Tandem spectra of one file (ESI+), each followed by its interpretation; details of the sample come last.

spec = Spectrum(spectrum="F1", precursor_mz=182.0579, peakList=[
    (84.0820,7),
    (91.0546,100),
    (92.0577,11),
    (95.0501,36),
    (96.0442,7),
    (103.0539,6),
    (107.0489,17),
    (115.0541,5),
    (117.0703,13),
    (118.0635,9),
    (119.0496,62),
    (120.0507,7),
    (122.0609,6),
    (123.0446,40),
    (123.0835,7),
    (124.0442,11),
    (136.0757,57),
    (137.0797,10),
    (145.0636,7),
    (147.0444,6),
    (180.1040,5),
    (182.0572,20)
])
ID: Tentative composition C7H13KNO2+. Another ion of the same compound would help confirm this. Observed at 0.2 min.
Assigned peaks: 91.0546 C7H7+; 95.0501 C6H7O+; 96.0442 C5H6NO+; 107.0489 C7H7O+; 182.0572 precursor

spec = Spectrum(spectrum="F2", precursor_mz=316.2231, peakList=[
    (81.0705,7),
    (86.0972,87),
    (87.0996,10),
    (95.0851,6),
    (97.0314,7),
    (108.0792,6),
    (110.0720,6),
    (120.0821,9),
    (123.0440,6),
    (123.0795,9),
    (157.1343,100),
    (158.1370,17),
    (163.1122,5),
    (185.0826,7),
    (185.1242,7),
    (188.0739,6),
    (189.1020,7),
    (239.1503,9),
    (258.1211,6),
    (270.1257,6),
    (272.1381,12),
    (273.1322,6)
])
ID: Likely formula C15H29N3O4 ([M+H]+, ion C15H30N3O4+). A better scan would help confirm this. Observed at 3.5 min.
Assigned peaks: 81.0705 C6H9+; 86.0972 C5H12N+; 95.0851 C7H11+; 110.0720 C5H8N3+; 157.1343 C8H17N2O+; 163.1122 C11H15O+
Chance of each structure for C15H29N3O4 [M+H]+: Ala-Leu-Leu, CC(C)CC(NC(=O)C(CC(C)C)NC(=O)C(C)N)C(=O)O, p=0.13; Ala-Leu-Ile, CCC(C)C(NC(=O)C(CC(C)C)NC(=O)C(C)N)C(=O)O, p=0.06; Ala-Ile-Ile, CCC(C)C(NC(=O)C(NC(=O)C(C)N)C(C)CC)C(=O)O, p=0.05; Ala-Ile-Leu, CCC(C)C(NC(=O)C(C)N)C(=O)NC(CC(C)C)C(=O)O, p=0.05; Leu-Ala-Leu, CC(C)CC(N)C(=O)NC(C)C(=O)NC(CC(C)C)C(=O)O, p=0.03; none of these, p=0.68

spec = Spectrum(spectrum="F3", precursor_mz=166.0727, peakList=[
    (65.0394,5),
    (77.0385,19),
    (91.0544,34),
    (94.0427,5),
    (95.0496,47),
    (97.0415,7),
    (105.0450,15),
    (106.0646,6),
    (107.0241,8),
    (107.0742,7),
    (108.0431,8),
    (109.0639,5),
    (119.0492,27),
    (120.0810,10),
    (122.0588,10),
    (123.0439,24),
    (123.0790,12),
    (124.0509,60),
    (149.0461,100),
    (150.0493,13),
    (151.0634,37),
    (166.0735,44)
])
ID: Likely formula C6H7N5O ([M+H]+, ion C6H8N5O+). Observed at 0.3 min.

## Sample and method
Study organism: Homo sapiens
Instrument: maXis
Preparation in this study: Ethanol extraction of food, fecal and plasma samples; C18 reversed-phase UHPLC, positive polarity, Bruker maXis Impact qTOF LC-MS/MS.
Method: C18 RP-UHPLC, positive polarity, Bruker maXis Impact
Extract: ethanol
Project: CIAO C18-LC-MS/MS Positive Polarity
MassIVE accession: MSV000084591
